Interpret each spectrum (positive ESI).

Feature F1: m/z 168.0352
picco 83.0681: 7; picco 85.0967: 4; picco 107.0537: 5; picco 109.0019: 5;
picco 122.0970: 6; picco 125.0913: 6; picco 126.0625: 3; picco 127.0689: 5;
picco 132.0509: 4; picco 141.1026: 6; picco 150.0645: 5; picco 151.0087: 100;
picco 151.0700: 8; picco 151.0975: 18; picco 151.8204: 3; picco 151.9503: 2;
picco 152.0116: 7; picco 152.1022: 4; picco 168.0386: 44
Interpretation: Mass differences fit NH3 to 151.0087. tR 447 s.

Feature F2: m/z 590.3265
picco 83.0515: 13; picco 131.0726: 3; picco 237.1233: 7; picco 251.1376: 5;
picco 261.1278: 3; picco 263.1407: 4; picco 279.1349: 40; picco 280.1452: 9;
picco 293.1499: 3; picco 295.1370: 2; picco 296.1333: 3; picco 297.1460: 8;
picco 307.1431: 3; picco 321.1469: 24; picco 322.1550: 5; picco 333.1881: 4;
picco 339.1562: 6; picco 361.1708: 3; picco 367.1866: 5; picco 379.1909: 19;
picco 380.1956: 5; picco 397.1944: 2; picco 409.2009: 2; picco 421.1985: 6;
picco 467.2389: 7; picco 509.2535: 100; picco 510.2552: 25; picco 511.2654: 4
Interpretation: Best ion formula, uncertain: C32H48NO9+. A better scan would help confirm this. Confidence 0.55. tR 443 s.
Peak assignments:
- 509.2535 = C30H37O7+ (C2H11NO2 lost)
- 379.1909 = C17H31O9+
- 367.1866 = C23H27O4+
- 339.1562 = C21H23O4+
- 321.1469 = C21H21O3+
- 297.1460 = C19H21O3+
- 279.1349 = C19H19O2+

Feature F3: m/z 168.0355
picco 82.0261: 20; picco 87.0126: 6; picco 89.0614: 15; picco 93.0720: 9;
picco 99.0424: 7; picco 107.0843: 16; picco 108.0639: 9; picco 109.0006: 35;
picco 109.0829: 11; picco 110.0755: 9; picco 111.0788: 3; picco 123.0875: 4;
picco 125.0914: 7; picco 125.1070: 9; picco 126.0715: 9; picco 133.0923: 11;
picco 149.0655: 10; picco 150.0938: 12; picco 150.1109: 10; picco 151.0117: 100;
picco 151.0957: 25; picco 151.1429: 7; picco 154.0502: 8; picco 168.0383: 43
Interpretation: Small ions: 89.0614 C4H9O2+. Often a marker: 89.0614 (polyethylene glycol unit); isomers are possible. tR 454 s.

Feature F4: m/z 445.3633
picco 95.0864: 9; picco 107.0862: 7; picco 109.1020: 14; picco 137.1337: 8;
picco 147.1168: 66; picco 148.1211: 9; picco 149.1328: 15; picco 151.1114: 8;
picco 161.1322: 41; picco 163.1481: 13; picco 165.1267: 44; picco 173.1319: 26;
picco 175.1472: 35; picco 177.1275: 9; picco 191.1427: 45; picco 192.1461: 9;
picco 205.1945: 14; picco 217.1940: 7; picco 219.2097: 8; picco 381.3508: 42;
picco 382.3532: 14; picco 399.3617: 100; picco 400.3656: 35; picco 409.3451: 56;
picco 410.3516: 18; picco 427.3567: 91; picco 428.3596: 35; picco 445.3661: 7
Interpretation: Mass differences fit 2 H2O to 409.3451. Candidate ion formulas, none certain: C24H49N2O5+ 0.60; C29H49O3+ 0.36. If right, neutral C24H48N2O5, [M+H]+. Under C24H49N2O5+: fragments: 427.3567 C24H47N2O4+, 409.3451 C24H45N2O3+, 399.3617 C23H47N2O3+, 381.3508 C23H45N2O2+, 219.2097 C16H27+, 217.1940 C16H25+, 205.1945 C15H25+, 191.1427 C13H19O+, 177.1275 C12H17O+, 173.1319 C13H17+, 165.1267 C11H17O+, 151.1114 C10H15O+, 147.1168 C11H15+, 137.1337 C10H17+, 109.1020 C8H13+, 107.0862 C8H11+, 95.0864 C7H11+. tR 427 s.

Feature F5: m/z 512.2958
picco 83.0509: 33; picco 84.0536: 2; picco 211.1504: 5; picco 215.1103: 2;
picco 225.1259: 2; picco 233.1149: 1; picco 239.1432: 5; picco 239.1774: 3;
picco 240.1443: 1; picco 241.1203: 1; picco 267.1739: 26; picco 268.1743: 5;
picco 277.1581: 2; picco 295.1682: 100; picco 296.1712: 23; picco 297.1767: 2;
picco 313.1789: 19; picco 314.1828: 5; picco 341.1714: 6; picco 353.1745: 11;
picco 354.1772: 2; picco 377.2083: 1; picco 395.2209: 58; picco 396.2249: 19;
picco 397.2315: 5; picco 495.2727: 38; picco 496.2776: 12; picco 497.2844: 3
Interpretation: Mass differences fit NH3 to 495.2727. Small ions: 83.0509 C5H7O+. Candidate ion formulas, none certain: C23H47NO9P+ 0.26. tR 432 s.

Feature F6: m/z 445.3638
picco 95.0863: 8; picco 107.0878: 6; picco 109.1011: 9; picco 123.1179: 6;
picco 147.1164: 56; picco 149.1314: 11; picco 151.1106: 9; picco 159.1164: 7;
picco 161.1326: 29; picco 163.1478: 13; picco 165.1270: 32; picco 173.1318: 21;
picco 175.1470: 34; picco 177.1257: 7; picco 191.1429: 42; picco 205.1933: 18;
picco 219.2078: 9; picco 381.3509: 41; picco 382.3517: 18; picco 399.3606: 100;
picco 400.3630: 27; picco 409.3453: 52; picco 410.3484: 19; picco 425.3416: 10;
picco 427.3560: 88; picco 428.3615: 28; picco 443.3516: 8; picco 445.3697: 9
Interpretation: Mass differences fit H2O to 427.3560, 2 H2O to 409.3453, CH2O2 to 399.3606. Candidate ion formulas, none certain: C29H49O3+ 0.53; C24H49N2O5+ 0.45. Under C29H49O3+: fragments: 427.3560 C29H47O2+, 409.3453 C29H45O+, 399.3606 C28H47O+, 381.3509 C28H45+, 219.2078 C16H27+, 205.1933 C15H25+, 191.1429 C13H19O+, 177.1257 C12H17O+, 173.1318 C13H17+, 165.1270 C11H17O+, 159.1164 C12H15+, 151.1106 C10H15O+, 147.1164 C11H15+, 109.1011 C8H13+, 95.0863 C7H11+. tR 431 s.

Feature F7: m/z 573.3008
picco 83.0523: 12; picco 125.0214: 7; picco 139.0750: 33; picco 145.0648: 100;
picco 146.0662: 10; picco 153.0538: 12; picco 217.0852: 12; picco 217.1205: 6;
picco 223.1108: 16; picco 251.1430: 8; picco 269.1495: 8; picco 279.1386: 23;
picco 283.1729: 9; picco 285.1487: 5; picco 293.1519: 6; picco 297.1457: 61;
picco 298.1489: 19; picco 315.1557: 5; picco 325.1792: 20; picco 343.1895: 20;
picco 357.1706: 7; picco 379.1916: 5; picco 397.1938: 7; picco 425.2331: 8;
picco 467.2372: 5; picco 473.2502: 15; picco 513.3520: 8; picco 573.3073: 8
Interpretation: Candidate ion formulas, none certain: C25H50O12P+ 0.18. tR 456 s.

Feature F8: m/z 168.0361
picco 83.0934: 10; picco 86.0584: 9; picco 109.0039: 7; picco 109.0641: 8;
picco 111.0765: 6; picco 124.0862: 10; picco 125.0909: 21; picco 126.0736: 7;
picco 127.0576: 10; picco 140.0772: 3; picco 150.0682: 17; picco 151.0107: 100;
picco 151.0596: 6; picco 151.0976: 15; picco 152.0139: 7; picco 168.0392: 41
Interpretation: Mass differences fit NH3 to 151.0107. tR 456 s.

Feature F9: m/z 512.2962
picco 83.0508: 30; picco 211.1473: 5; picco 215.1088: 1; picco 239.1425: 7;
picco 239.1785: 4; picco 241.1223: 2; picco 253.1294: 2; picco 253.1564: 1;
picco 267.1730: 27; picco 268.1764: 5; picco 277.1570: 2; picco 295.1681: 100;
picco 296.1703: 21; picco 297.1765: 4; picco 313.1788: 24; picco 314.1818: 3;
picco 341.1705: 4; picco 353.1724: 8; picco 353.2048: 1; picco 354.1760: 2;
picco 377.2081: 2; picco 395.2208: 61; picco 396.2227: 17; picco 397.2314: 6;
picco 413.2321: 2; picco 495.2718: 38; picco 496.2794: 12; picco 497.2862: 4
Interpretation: Mass differences fit NH3 to 495.2718. Small ions: 83.0508 C5H7O+. Candidate ion formulas, none certain: C25H42N3O8+ 0.35; C23H47NO9P+ 0.10. tR 433 s.

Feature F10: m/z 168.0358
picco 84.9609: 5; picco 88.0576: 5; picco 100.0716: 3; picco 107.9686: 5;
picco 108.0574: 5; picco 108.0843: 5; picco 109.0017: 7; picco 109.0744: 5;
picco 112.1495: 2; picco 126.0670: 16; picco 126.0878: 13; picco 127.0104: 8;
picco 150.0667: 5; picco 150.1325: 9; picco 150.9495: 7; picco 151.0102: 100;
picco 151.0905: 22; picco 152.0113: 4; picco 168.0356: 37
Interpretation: Mass differences fit NH3 to 151.0102. Candidate ion formulas, none certain: C4H11ClN3S+ 0.09. tR 437 s.

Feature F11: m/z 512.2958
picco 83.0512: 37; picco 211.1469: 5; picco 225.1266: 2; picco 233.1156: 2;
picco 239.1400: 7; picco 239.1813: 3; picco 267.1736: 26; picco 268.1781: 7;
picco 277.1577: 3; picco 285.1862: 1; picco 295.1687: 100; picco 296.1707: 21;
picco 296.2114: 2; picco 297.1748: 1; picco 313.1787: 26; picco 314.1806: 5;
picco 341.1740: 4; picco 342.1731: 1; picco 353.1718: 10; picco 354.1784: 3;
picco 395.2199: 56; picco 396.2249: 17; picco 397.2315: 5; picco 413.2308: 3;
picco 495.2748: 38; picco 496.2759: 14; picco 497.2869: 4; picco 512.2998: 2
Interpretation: Candidate ion formulas, none certain: C23H47NO9P+ 0.10. tR 433 s.

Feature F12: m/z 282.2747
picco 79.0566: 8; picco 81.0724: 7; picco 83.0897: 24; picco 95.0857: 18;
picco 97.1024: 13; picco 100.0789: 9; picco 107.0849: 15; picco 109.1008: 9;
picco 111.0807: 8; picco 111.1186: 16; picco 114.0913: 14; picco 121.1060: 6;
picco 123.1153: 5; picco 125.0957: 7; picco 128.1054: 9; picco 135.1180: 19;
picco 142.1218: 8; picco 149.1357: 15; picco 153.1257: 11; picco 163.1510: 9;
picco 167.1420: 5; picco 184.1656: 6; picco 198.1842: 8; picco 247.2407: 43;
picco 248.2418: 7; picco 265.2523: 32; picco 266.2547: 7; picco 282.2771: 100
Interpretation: No annotation. tR 449 s.

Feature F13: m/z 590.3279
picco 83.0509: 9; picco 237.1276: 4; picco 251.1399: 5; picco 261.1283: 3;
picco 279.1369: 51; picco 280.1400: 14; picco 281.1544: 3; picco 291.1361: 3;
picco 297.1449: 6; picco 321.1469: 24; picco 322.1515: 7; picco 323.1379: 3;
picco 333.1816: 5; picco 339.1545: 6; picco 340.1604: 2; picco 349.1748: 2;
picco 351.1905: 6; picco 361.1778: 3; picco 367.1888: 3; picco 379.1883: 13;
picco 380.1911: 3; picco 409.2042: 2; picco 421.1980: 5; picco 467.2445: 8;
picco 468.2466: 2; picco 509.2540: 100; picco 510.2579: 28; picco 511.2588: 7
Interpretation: Best ion formula, uncertain: C32H48NO9+. A better scan would help confirm this. Confidence 0.55. tR 446 s.
Peak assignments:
- 509.2540 = C30H37O7+ (C2H11NO2 lost)
- 339.1545 = C21H23O4+
- 321.1469 = C21H21O3+
- 297.1449 = C19H21O3+
- 279.1369 = C19H19O2+
- 251.1399 = C18H19O+

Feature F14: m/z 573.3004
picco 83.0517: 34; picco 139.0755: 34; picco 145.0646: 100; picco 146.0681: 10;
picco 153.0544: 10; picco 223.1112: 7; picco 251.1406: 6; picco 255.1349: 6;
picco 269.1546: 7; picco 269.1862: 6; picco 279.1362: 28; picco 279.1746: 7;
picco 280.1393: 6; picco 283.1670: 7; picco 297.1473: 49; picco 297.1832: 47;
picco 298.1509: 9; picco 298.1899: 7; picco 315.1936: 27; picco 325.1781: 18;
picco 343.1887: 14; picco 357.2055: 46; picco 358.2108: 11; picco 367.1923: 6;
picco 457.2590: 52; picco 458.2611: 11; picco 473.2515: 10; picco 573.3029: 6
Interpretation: Candidate ion formulas, none certain: C25H50O12P+ 0.14. tR 441 s.

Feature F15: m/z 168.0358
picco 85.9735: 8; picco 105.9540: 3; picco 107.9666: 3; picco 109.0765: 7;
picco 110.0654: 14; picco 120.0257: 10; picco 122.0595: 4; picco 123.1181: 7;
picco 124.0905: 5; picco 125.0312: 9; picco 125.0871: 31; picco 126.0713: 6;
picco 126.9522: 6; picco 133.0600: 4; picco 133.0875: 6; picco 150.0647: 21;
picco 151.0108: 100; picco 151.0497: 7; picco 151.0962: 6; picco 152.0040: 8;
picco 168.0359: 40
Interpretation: Not annotated. tR 457 s.

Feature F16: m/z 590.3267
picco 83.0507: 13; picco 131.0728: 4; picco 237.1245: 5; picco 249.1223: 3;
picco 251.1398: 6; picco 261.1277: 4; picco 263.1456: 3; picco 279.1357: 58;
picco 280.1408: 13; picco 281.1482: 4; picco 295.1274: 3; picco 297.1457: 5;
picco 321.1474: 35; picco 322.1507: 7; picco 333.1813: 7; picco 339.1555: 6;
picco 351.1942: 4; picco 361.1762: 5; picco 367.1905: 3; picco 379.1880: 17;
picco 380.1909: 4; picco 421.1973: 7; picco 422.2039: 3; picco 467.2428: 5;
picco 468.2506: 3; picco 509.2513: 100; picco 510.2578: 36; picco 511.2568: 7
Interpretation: Best ion formula, uncertain: C32H48NO9+. A better scan would help confirm this. Confidence 0.58. tR 444 s.
Peak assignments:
- 509.2513 = C30H37O7+ (C2H11NO2 lost)
- 351.1942 = C23H27O3+
- 339.1555 = C21H23O4+
- 321.1474 = C21H21O3+
- 297.1457 = C19H21O3+
- 279.1357 = C19H19O2+
- 251.1398 = C18H19O+
- 237.1245 = C17H17O+
- 83.0507 = C5H7O+

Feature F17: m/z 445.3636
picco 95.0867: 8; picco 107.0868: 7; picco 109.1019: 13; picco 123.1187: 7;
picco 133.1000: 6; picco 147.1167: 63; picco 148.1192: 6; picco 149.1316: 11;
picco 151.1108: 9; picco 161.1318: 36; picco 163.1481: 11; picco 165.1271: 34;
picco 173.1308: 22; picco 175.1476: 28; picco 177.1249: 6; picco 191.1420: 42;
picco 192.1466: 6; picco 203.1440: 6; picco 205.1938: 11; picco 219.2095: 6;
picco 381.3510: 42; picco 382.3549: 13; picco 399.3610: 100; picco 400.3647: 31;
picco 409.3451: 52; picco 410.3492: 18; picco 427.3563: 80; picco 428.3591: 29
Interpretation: Mass differences fit 2 H2O to 409.3451, CH2O2 to 399.3610. Candidate ion formulas, none certain: C29H49O3+ 0.53; C24H49N2O5+ 0.44. Under C29H49O3+: fragments: 427.3563 C29H47O2+, 409.3451 C29H45O+, 399.3610 C28H47O+, 381.3510 C28H45+, 219.2095 C16H27+, 205.1938 C15H25+, 203.1440 C14H19O+, 191.1420 C13H19O+, 177.1249 C12H17O+, 173.1308 C13H17+, 165.1271 C11H17O+, 151.1108 C10H15O+, 147.1167 C11H15+, 133.1000 C10H13+, 109.1019 C8H13+, 107.0868 C8H11+, 95.0867 C7H11+. tR 430 s.

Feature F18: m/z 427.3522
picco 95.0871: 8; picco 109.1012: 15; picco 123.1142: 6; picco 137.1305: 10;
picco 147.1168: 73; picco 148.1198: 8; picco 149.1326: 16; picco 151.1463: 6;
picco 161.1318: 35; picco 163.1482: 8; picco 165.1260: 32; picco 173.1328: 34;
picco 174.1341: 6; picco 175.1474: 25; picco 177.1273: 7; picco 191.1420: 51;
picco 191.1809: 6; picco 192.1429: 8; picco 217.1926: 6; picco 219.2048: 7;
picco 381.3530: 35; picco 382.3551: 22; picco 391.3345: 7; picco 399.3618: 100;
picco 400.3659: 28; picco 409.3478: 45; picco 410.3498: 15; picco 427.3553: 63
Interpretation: Small ions: 95.0871 C7H11+. Candidate ion formulas, none certain: C24H47N2O4+ 0.29; C29H47O2+ 0.19. tR 428 s.

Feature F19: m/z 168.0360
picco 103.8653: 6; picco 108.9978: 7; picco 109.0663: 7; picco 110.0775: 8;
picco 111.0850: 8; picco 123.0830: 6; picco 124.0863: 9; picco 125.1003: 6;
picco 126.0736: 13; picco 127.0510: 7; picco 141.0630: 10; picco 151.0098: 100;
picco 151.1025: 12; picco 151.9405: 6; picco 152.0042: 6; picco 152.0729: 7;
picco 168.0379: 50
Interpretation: Mass differences fit NH3 to 151.0098. tR 460 s.

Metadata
Source given for the study: eudicotyledons
Acquired on: Maxis II q-TOF
Preparation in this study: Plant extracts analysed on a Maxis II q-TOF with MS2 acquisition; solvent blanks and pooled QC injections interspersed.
Data set: Various plant parts
